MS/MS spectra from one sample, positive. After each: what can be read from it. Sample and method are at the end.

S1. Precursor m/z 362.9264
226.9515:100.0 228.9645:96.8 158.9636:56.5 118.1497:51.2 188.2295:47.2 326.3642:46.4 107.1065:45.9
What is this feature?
Reads as inorganic or metal-containing ion. This scan alone may not settle the call. (p = 0.78) The spectrum may be mixed. It comes off at 22.0 min. Collision energy 23.

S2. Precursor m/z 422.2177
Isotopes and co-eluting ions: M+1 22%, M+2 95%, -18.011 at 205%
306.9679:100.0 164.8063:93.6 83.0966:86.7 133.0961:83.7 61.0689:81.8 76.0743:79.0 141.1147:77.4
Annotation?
Tentative composition C22H32NO7+. This scan alone may not settle the call. Some main peaks are unassigned, so the spectrum may be mixed. It comes off at 22.3 min. Collision energy 23.

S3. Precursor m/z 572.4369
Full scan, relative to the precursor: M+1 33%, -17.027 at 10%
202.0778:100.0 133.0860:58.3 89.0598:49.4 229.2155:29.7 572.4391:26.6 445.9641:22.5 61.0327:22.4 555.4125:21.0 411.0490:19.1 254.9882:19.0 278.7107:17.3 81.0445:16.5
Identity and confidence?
Ion formula C28H62NO10+; adduct and structure open. It comes off at 22.1 min. Collision energy 23.

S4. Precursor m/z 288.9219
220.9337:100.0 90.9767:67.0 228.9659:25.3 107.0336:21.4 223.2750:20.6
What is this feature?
Reads as inorganic or metal-containing ion. (p = 0.65). It comes off at 22.0 min. Collision energy 23.

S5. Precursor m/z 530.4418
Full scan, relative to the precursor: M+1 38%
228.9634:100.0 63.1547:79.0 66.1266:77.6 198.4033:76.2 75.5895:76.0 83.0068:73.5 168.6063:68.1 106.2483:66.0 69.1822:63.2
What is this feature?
Tentative composition C30H60NO6+. This scan alone may not settle the call. Some main peaks are unassigned, so the spectrum may be mixed. It comes off at 22.1 min. Collision energy 23.

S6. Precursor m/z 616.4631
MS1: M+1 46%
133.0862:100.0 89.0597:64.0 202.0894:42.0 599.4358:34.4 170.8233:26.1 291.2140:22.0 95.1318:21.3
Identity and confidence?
Tentatively CCCCCCCCCCOCCOCCOCCOCCOCCOCCOCCOCCOCCOCCO or a related isomer (C30H62O11, [M+NH4]+). Class: Organooxygen compounds. (p = 0.51). It comes off at 22.0 min. Collision energy 23.
Candidates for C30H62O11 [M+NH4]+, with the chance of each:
- CCCCCCCCCCOCCOCCOCCOCCOCCOCCOCCOCCOCCOCCO, p=0.26
- other, p=0.74
Fragment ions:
- m/z 89.0597 C4H9O2+
- m/z 133.0862 C6H13O3+
- m/z 599.4358 C30H63O11+ (NH3 lost)

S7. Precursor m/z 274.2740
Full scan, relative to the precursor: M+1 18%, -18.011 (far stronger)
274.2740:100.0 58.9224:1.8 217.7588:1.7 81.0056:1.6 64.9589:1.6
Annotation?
Tentative composition C16H36NO2+. It comes off at 22.0 min. Collision energy 23.

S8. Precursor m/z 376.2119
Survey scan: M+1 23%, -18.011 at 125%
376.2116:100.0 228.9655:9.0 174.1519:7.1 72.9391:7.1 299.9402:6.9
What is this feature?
Tentative composition C21H30NO5+. This scan alone may not settle the call. It comes off at 21.9 min. Collision energy 23.

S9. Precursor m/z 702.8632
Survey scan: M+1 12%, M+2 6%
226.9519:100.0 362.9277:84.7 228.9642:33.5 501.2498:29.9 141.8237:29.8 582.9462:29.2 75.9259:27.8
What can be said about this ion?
Probably not a sample metabolite as such: salt cluster ion, C10O10F15Na6+. This scan alone may not settle the call. (p = 0.81). It comes off at 21.9 min. Collision energy 23.

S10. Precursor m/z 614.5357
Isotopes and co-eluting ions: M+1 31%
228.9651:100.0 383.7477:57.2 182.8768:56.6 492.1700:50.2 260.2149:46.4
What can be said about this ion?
Reads as inorganic or metal-containing ion. (p = 0.65). It comes off at 22.2 min. Collision energy 23.

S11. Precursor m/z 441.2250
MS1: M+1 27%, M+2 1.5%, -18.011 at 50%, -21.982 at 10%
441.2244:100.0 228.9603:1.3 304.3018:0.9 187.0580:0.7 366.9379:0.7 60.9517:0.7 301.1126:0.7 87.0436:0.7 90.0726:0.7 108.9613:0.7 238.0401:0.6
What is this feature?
Tentative composition C24H34NaO6+. This scan alone may not settle the call. It comes off at 22.2 min. Collision energy 23.

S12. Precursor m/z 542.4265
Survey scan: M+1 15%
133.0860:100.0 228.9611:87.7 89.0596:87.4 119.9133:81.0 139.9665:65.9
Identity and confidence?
Ion formula C27H60NO9+; adduct and structure open. This scan alone may not settle the call. Some main peaks are unassigned, so the spectrum may be mixed. It comes off at 22.2 min. Collision energy 23.

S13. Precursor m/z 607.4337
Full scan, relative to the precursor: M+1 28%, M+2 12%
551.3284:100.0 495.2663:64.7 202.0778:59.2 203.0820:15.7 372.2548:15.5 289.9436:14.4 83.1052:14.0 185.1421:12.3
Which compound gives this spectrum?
Ion formula C34H64KO6+; adduct and structure open. This ion alone may not settle the call. Some main peaks are unassigned, so the spectrum may be mixed. It comes off at 21.9 min. Collision energy 23.

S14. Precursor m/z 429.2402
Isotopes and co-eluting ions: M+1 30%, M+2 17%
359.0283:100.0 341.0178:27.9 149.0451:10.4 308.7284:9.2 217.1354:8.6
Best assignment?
Reads as siloxane background ion. This scan alone may not settle the call. (p = 0.93). It comes off at 21.9 min. Collision energy 23.

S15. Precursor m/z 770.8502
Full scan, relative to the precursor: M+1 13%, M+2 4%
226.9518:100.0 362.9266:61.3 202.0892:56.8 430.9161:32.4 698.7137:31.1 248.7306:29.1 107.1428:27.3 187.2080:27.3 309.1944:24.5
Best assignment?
Probably not a sample metabolite as such: salt cluster ion, C11H7O18F6Na10+. This scan alone may not settle the call. (p = 0.88). It comes off at 22.0 min. Collision energy 23.

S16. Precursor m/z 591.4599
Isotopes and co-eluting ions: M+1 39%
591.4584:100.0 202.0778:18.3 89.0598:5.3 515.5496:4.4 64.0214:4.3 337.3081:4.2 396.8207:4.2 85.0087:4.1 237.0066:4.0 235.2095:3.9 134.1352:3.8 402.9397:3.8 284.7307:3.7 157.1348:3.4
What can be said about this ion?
Tentative composition C34H64NaO6+. This ion alone may not settle the call. It comes off at 22.1 min. Collision energy 23.

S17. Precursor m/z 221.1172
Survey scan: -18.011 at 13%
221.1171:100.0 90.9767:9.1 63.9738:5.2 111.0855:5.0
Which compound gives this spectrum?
Tentative composition C13H17O3+. Possibly formed in the source. It comes off at 22.3 min. Collision energy 23.

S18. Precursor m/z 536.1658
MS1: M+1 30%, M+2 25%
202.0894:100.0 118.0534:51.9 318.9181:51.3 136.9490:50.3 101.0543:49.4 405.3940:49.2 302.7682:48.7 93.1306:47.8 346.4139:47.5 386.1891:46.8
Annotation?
Reads as siloxane background ion. This scan alone may not settle the call. (p = 0.93). It comes off at 22.2 min. Collision energy 23.

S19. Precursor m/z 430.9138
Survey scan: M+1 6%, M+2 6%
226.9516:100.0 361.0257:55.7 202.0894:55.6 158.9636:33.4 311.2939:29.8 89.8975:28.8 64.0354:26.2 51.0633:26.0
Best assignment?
Probably not a sample metabolite as such: salt cluster ion, C6H4O10F3Na6+. This scan alone may not settle the call. (p = 0.81). It comes off at 21.9 min. Collision energy 23.

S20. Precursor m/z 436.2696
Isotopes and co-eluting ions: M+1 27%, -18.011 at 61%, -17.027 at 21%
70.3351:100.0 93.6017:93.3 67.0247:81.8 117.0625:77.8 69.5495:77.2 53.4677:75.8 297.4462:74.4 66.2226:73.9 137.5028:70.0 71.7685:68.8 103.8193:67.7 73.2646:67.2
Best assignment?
Tentative composition C24H38NO6+. This ion alone may not settle the call. Some main peaks are unassigned, so the spectrum may be mixed. It comes off at 22.2 min. Collision energy 23.

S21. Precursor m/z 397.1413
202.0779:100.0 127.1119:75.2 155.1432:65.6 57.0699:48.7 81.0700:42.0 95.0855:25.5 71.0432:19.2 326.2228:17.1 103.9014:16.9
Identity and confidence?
Candidate ion formulas, none certain: C19H26O7P+, score 0.44. The spectrum may be mixed. It comes off at 22.2 min. Collision energy 23.

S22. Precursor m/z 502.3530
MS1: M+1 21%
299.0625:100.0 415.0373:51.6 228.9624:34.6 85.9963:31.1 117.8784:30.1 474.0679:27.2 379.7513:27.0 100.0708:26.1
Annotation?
Reads as siloxane background ion. This scan alone may not settle the call. (p = 0.93). It comes off at 22.3 min. Collision energy 23.

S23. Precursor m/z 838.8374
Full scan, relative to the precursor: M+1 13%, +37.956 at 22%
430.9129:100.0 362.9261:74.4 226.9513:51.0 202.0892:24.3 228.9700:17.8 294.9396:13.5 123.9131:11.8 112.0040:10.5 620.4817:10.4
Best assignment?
Probably not a sample metabolite as such: salt cluster ion, C12H12O24Na13+. (p = 0.71). It comes off at 22.0 min. Collision energy 23.

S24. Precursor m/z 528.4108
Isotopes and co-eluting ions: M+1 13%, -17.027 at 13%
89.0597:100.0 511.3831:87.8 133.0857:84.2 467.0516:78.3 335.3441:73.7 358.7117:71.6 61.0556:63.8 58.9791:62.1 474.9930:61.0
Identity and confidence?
Tentative composition C26H58NO9+. It comes off at 22.2 min. Collision energy 23.

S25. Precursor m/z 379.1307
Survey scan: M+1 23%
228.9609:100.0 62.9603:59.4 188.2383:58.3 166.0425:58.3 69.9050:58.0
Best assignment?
Tentative composition C21H24KO4+. This ion alone may not settle the call. Some main peaks are unassigned, so the spectrum may be mixed. It comes off at 22.3 min. Collision energy 23.

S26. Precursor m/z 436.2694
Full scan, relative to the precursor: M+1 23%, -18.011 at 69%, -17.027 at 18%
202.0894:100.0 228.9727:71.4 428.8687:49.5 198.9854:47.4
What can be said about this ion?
Tentative composition C24H38NO6+. This ion alone may not settle the call. Some main peaks are unassigned, so the spectrum may be mixed. It comes off at 22.0 min. Collision energy 23.

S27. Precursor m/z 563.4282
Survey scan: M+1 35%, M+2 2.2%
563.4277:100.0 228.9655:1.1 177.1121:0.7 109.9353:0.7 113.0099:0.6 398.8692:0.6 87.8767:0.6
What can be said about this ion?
Tentative composition C32H60NaO6+. This scan alone may not settle the call. It comes off at 22.0 min. Collision energy 23.

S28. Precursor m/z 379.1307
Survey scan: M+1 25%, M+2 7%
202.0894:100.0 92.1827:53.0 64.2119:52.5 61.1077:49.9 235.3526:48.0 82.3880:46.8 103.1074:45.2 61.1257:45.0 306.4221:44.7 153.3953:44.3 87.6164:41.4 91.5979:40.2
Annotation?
Tentative composition C21H24KO4+. This ion alone may not settle the call. Some main peaks are unassigned, so the spectrum may be mixed. It comes off at 21.9 min. Collision energy 23.

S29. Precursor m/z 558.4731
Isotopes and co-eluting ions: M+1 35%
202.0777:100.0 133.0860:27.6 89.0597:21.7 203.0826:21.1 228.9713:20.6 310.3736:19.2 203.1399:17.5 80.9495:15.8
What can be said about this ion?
Tentative composition C32H64NO6+. This scan alone may not settle the call. It comes off at 22.1 min. Collision energy 23.

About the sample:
Organism: Homo sapiens
Instrument: Thermo Orbitrap Exploris 240
Strain: HFF-hTERT fibroblasts
Treatment: HCMV infection (TB40/E-GFP)
Material: cultured fibroblast cells
Time: 48 hours post infection
Sample: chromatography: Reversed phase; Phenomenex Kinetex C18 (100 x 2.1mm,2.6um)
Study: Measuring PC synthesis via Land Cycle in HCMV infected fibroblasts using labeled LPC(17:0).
